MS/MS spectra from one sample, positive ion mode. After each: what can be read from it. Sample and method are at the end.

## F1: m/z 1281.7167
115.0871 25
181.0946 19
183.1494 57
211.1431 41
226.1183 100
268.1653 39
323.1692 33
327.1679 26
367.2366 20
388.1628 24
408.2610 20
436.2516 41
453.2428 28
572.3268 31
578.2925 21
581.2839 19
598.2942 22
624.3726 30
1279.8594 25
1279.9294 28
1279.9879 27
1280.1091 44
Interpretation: By mass alone: 115.0871 C5H11N2O+. Formula: undetermined. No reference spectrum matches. RT 5.2 min.

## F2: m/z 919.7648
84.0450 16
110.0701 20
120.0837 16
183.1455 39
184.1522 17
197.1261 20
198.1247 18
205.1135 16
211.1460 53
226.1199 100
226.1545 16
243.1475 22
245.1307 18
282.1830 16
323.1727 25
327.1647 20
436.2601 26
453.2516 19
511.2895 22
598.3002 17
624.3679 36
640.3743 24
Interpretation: By mass alone: 84.0450 C4H6NO+. Formula: undetermined. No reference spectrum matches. RT 5.5 min.

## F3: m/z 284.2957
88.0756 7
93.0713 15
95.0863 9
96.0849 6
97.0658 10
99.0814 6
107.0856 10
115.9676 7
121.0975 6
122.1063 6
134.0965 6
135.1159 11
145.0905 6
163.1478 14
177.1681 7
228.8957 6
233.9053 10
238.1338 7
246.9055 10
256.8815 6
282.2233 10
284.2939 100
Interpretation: Ion formula probably C18H38NO+. A better scan would help confirm this. RT 8.5 min.

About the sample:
Source: Homo sapiens
Acquired on: maXis
Run details: method: positive ESI, C18 RP-UPLC, maXis Impact, 5 uL injection; clinical group: healthy; extract: methanol-water (4:1); material: breast milk
Accession: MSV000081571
